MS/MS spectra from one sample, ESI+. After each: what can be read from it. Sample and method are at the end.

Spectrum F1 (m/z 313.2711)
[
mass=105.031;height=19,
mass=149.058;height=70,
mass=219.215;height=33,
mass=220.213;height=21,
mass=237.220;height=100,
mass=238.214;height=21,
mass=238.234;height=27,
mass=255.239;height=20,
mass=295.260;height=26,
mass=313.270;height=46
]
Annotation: Ion formula probably C19H37O3+. This scan alone may not settle the call. Much of the strong signal is not assigned to this ion. Elutes at 7.4 min.

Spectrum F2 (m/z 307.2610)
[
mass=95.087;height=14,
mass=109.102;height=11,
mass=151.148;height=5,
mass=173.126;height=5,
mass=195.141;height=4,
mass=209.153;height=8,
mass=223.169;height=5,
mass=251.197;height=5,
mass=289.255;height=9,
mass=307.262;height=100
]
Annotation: The ion is C20H35O2+. Elutes at 7.5 min.

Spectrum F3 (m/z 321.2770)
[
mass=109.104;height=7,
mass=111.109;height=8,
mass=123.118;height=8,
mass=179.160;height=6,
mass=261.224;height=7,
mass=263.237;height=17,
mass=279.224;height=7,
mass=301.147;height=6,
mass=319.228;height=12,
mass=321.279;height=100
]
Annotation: Ion formula probably C21H37O2+. This ion alone may not settle the call. Elutes at 7.6 min.

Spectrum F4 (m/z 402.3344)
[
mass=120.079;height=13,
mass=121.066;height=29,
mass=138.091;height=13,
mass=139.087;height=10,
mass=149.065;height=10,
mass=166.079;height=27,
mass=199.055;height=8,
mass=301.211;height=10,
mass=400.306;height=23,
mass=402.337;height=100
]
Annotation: The ion is C26H44NO2+. This scan alone may not settle the call. Elutes at 7.5 min.

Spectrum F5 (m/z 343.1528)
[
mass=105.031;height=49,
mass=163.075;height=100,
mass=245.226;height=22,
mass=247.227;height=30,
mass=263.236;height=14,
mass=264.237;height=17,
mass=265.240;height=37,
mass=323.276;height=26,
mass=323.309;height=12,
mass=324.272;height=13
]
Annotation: [M+H]+ of C20H22O5; probably Di(propylene glycol) dibenzoate, CC(COCC(C)OC(=O)c1ccccc1)OC(=O)c1ccccc1 or a near isomer. Much of the strong signal is not assigned to this ion. Elutes at 7.6 min.

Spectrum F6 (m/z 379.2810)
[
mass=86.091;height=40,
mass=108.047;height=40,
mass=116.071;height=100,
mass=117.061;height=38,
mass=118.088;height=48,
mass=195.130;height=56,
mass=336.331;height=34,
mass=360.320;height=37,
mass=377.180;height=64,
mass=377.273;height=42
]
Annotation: Low-mass fragments fit 118.088 C5H12NO2+, 116.071 C5H10NO2+. No formula scored well. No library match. Elutes at 7.5 min.

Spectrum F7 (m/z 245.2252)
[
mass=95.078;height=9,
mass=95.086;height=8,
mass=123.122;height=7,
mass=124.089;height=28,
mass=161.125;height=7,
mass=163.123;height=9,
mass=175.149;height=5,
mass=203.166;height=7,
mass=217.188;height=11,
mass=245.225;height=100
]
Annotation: Ion formula probably C18H29+. This ion alone may not settle the call. Elutes at 7.6 min.

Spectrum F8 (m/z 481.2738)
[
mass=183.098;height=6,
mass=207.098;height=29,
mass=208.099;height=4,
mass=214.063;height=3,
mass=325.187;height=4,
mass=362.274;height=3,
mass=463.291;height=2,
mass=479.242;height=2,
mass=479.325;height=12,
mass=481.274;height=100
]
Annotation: Ion formula probably C24H42NaO8+. This ion alone may not settle the call. Elutes at 7.5 min.
Peak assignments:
183.098 = C8H16NaO3+
207.098 = C10H16NaO3+
325.187 = C14H29O8+
481.274 = C24H42NaO8+ (precursor)

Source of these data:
Species: Homo sapiens
Acquired on: maXis
Clinical group: deceased
Treatment: decomposition of donor body outdoors
Material: skin swab
Method: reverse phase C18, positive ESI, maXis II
Extract: 80% methanol
Dataset: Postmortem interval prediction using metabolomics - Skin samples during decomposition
